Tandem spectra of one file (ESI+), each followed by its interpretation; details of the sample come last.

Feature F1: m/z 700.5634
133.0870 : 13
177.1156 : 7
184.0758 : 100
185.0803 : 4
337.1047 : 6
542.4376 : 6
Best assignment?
A weak lead: PC O-32:1, C40H80NO7P, [M+H-H2O]+. Retention time: 523 s.
Annotated peaks: 542.4376 = C31H61NO4P+

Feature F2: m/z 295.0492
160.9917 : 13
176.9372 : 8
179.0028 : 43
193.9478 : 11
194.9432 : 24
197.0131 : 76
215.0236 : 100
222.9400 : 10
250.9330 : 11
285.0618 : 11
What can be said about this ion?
Reads as metal adduct ion. Retention time: 12 s.

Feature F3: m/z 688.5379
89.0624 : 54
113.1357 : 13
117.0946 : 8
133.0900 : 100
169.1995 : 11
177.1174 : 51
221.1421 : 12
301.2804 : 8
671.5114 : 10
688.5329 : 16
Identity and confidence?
Unassigned. Retention time: 439 s.

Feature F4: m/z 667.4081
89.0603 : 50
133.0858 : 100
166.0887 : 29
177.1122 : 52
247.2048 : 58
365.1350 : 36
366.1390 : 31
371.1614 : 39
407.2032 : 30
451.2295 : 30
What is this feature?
By mass alone: 89.0603 C4H9O2+. Commonly read as 89.0603 (polyethylene glycol unit), though other structures fit. Retention time: 413 s.

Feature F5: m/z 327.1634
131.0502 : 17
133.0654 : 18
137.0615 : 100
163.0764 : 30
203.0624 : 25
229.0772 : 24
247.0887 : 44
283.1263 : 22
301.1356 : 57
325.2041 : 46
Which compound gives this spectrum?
The ion is C20H23O4+. This scan alone may not settle the call. Much of the strong signal is not assigned to this ion. Retention time: 205 s.

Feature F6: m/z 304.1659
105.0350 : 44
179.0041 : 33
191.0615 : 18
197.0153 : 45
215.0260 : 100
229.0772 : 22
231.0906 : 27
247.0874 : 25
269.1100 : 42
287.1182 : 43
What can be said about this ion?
No confident match or formula. Retention time: 280 s.

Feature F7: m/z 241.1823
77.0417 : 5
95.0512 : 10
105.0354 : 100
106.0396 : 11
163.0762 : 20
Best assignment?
Candidate ion formulas, none certain: C14H25O3+ 0.23. Retention time: 306 s.

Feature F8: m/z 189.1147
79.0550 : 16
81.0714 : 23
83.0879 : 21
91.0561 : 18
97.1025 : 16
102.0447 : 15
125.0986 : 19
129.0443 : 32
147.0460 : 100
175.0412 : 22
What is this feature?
The ion is C9H17O4+. Much of the strong signal is not assigned to this ion. Retention time: 210 s.

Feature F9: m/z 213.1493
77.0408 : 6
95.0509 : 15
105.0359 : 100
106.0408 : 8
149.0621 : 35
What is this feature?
Tentative composition C12H21O3+. The call may need more than this one scan. Retention time: 263 s.
Annotated peaks: 105.0359 = C7H5O+ | 95.0509 = C6H7O+ | 77.0408 = C6H5+

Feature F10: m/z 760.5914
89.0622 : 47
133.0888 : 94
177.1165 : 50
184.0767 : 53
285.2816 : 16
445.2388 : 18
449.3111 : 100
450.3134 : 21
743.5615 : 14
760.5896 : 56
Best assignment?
Tentative composition C42H83NO8P+. This scan alone may not settle the call. Retention time: 480 s.
Annotated peaks: 760.5896 = precursor | 743.5615 = C42H80O8P+ loss of NH3 | 285.2816 = C18H37O2+

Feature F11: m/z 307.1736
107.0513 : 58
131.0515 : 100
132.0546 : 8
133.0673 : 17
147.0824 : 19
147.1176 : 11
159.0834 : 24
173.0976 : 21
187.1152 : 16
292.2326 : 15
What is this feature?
Tentative composition C14H27O7+. May be an in-source fragment. Retention time: 245 s.
Annotated peaks: 187.1152 = C13H15O+ | 173.0976 = C12H13O+ | 159.0834 = C11H11O+ | 147.1176 = C11H15+ | 147.0824 = C10H11O+ | 133.0673 = C9H9O+ | 131.0515 = C9H7O+ | 107.0513 = C7H7O+

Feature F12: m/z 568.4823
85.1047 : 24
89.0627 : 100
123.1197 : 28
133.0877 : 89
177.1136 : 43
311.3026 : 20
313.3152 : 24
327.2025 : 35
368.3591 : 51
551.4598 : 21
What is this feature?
Neutral losses: NH3 to 551.4598. Retention time: 527 s.

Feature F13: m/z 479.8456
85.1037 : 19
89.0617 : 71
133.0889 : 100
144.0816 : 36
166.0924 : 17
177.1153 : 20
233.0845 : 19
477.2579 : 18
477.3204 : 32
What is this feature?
By mass alone: 89.0617 C4H9O2+, 85.1037 C6H13+. Commonly read as 89.0617 (polyethylene glycol unit), though other structures fit. Retention time: 474 s.

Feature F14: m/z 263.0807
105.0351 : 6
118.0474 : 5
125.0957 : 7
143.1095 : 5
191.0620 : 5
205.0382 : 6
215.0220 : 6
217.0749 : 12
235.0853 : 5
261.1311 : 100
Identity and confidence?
Neutral losses: CH2O2 to 217.0749. By mass alone: 143.1095 C8H15O2+. Retention time: 62 s.

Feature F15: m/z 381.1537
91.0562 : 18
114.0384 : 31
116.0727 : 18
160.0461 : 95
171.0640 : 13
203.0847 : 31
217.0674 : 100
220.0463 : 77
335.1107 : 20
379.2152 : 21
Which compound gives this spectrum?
Tentative composition C19H25O8+. This ion alone may not settle the call. Much of the strong signal is not assigned to this ion. Retention time: 269 s.

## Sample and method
Organism: Homo sapiens
Instrument: maXis
Preparation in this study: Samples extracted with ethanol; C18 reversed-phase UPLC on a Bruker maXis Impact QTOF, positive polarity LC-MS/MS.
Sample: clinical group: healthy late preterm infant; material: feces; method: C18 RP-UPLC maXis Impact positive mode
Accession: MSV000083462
